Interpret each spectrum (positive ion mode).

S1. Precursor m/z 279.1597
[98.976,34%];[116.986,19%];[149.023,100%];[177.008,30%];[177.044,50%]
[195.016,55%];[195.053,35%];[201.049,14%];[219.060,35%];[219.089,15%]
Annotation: C16H23O4+; most likely C16H22O4 as [M+H]+. No structure assigned. Some main peaks are unassigned, so the spectrum may be mixed. RT 406 s.

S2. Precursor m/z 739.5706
[391.284,1%];[413.266,2%];[436.342,1%];[556.506,14%];[680.498,25%] [C37H72NNaO6P+ loss of C3H9N]
[737.206,1%];[739.571,100%] [precursor]
Annotation: C40H81N2NaO6P+; most likely C40H81N2O6P as [M+Na]+. No structure assigned. RT 391 s.

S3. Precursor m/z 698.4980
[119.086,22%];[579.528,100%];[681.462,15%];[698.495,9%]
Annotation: Tentative composition C42H68NO7+. A better scan would help confirm this. Some main peaks are unassigned, so the spectrum may be mixed. RT 373 s.

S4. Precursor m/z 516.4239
[149.023,18%] [C8H5O3+];[167.033,10%] [C8H7O4+];[209.082,8%] [C11H13O4+];[279.158,15%] [C16H23O4+];[327.254,49%] [C19H35O4+ loss of C10H23NO2]
[355.282,100%] [C21H39O4+ loss of C8H19NO2];[391.281,61%];[436.340,84%] [C26H46NO4+ loss of C3H12O2];[449.346,88%];[516.425,50%] [precursor]
Annotation: Tentative composition C29H58NO6+. RT 359 s.

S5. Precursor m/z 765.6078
[184.073,14%] [C5H15NO4P+];[185.076,5%];[186.077,4%];[579.534,4%] [C37H71O4+ loss of C4H15N2O4P];[580.537,46%]
[721.556,25%];[765.610,100%] [precursor]
Annotation: A weak lead: PC 33:0, C41H82NO8P, [M+NH4]+. A better scan would help confirm this. RT 455 s.

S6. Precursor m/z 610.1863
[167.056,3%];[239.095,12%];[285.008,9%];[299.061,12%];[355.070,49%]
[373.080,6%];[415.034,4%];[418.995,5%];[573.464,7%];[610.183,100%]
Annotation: Reads as siloxane background ion. RT 454 s.

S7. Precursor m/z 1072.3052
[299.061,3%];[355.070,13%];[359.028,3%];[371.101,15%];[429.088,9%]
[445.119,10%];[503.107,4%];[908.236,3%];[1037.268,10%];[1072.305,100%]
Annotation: Reads as siloxane background ion. RT 457 s.

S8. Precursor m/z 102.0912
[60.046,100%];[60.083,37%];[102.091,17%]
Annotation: Tentative composition C5H12NO+. Some main peaks are unassigned, so the spectrum may be mixed. RT 414 s.

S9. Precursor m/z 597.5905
[252.268,4%] [C17H34N+];[264.268,51%] [C18H34N+];[282.279,7%] [C18H36NO+];[516.512,8%] [C35H66NO+ loss of C2H11NO2];[534.524,100%] [C35H68NO2+ loss of C2H9NO]
[552.534,37%] [C35H70NO3+ loss of C2H7N];[558.542,39%];[561.451,4%];[597.590,3%] [precursor]
Annotation: Likely the lipid Cer 37:1;O2 (C37H73NO3, [M+NH4]+). RT 428 s.

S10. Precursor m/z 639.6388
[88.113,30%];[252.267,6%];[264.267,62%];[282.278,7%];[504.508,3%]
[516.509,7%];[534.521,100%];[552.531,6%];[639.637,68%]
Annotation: By mass alone: 88.113 C5H14N+. Ranked ion formulas (unconfirmed): C40H83N2O3+ (57% of fragment height). RT 426 s.

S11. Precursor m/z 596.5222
[57.072,5%];[165.127,4%] [C11H17O+];[249.184,6%] [C16H25O2+];[277.179,18%] [C17H25O3+];[463.412,15%] [C30H55O3+ loss of C6H15NO2]
[519.475,100%] [C34H63O3+ loss of C2H7NO2];[529.461,9%] [C35H61O3+ loss of CH9NO2];[547.469,56%] [C35H63O4+ loss of CH7NO];[579.497,56%] [C36H67O5+ loss of NH3];[596.524,64%] [precursor]
Annotation: Tentative composition C36H70NO5+. RT 437 s.

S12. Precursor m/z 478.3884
[88.113,100%] [C5H14N+];[149.022,26%] [C8H5O3+];[167.034,6%] [C8H7O4+];[191.071,3%];[209.081,4%]
[279.159,5%] [C16H23O4+ loss of C13H29N];[391.282,20%] [C24H39O4+ loss of C5H13N];[413.265,51%];[436.343,8%] [C26H46NO4+ loss of C3H6];[478.387,18%] [precursor]
Annotation: Tentative composition C29H52NO4+. The call may need more than this one scan. RT 417 s.

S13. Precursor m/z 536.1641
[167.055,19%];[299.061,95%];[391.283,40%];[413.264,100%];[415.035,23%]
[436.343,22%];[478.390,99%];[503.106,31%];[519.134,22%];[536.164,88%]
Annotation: Reads as siloxane background ion. A better scan would help confirm this. RT 417 s.

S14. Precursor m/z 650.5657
[88.113,35%] [C5H14N+];[229.158,21%] [C16H21O+];[275.163,58%] [C17H23O3+];[293.173,33%] [C17H25O4+];[311.186,20%] [C17H27O5+]
[517.459,44%] [C34H61O3+ loss of C6H15NO2];[563.462,76%];[580.492,100%] [C35H66NO5+ loss of C5H10];[580.533,39%] [C36H70NO4+ loss of C4H6O];[650.570,94%] [precursor]
Annotation: Tentative composition C40H76NO5+. RT 408 s.

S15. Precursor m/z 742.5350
[164.008,6%] [C2H8NNaO4P+];[515.412,12%];[534.523,5%];[537.392,22%] [C28H58O7P+];[560.468,7%]
[579.536,5%];[601.513,6%] [C37H70NaO4+ loss of C2H8NO4P];[639.643,8%];[699.502,8%];[742.535,100%] [precursor]
Annotation: Tentative composition C39H78NNaO8P+. A better scan would help confirm this. RT 441 s.

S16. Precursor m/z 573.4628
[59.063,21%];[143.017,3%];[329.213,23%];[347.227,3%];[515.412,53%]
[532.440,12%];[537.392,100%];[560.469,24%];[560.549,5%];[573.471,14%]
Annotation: The ion is C35H66KO3+. This ion alone may not settle the call. Some main peaks are unassigned, so the spectrum may be mixed. RT 440 s.

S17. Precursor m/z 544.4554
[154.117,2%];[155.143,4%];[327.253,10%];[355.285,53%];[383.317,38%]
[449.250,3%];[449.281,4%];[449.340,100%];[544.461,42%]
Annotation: The ion is C31H62NO6+. RT 401 s.

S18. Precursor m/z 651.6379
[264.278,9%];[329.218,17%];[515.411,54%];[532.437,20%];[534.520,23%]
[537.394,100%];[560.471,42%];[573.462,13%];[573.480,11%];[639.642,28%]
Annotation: Reads as inorganic or metal-containing ion. A better scan would help confirm this. RT 440 s.

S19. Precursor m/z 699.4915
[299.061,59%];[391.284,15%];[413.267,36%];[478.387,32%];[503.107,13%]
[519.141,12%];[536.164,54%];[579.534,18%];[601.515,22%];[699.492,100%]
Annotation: Tentative composition C37H73NaO8P+. RT 418 s.

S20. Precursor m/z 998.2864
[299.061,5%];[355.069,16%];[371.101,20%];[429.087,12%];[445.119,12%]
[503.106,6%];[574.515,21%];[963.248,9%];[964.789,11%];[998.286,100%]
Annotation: Reads as siloxane background ion. RT 430 s.

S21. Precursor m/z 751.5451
[253.250,3%];[556.507,6%];[579.531,100%] [C37H71O4+ loss of C3H9O6P];[680.500,15%];[681.460,19%]
[698.496,9%];[739.526,13%];[739.569,40%];[751.538,3%]
Annotation: Tentative composition C40H80O10P+. A better scan would help confirm this. RT 373 s.

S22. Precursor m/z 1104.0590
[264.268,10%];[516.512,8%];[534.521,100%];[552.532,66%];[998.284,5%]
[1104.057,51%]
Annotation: Tentative composition C70H139N2O6+. Some main peaks are unassigned, so the spectrum may be mixed. RT 430 s.

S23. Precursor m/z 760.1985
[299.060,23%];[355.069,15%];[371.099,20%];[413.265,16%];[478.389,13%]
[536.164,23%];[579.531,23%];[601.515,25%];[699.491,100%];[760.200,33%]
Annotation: Reads as siloxane background ion. A better scan would help confirm this. RT 418 s.

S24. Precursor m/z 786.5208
[195.002,8%] [C3H9NaO6P+];[207.998,11%] [C3H8NNaO6P+];[579.534,100%];[601.512,3%];[751.541,3%]
[764.539,2%];[768.571,5%];[773.530,75%];[786.526,57%] [precursor]
Annotation: A weak lead: PS 34:0, C40H78NO10P, [M+Na]+. This ion alone may not settle the call. RT 374 s.

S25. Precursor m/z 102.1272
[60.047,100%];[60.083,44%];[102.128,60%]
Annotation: Tentative composition C6H16N+. Some main peaks are unassigned, so the spectrum may be mixed. RT 429 s.

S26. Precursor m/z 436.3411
[57.073,3%];[149.023,100%] [C8H5O3+];[167.034,18%] [C8H7O4+];[191.070,2%];[209.082,3%]
[279.158,9%] [C16H23O4+ loss of C10H23N];[391.284,37%] [C24H39O4+ loss of C2H7N];[436.342,45%] [precursor]
Annotation: Tentative composition C26H46NO4+. The call may need more than this one scan. RT 358 s.

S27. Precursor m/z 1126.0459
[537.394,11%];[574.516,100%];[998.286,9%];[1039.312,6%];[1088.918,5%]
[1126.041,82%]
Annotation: The ion is C70H138N2NaO6+. This ion alone may not settle the call. Some main peaks are unassigned, so the spectrum may be mixed. RT 441 s.

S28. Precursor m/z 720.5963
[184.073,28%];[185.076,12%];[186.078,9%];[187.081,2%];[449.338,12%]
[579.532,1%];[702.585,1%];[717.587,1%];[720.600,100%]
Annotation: Ranked ion formulas (unconfirmed): C39H83N3O6P+ (90% of fragment height). RT 389 s.

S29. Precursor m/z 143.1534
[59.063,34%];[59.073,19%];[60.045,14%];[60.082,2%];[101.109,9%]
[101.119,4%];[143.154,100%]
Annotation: Tentative composition C8H19N2+. RT 427 s.

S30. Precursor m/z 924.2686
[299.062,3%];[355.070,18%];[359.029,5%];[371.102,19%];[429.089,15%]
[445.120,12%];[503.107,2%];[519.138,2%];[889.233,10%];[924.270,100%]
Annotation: Reads as siloxane background ion. RT 412 s.

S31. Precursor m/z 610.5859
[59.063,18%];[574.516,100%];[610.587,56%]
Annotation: Reads as inorganic or metal-containing ion. RT 433 s.

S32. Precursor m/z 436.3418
[149.023,100%] [C8H5O3+];[167.034,15%] [C8H7O4+];[191.069,5%] [C11H11O3+];[209.080,6%] [C11H13O4+];[279.160,10%] [C16H23O4+ loss of C10H23N]
[391.284,37%] [C24H39O4+ loss of C2H7N];[436.342,13%] [precursor]
Annotation: C26H46NO4+; most likely C26H42O4 as [M+NH4]+. No structure assigned. A better scan would help confirm this. RT 404 s.

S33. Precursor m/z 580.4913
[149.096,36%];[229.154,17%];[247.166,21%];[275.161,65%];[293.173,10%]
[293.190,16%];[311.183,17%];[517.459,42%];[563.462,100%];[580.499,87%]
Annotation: Precursor loses NH3 to 563.462. Ranked ion formulas (unconfirmed): C33H67NNaO5+ (83% of fragment height). RT 407 s.

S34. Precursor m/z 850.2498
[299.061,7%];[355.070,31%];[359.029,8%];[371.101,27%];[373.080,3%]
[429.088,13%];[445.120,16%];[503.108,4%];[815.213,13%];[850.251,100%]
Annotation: Reads as siloxane background ion. RT 367 s.

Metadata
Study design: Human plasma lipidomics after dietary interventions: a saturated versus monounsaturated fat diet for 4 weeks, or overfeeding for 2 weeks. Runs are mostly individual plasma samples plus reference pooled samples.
Run details: run type: pooled QC
Dataset: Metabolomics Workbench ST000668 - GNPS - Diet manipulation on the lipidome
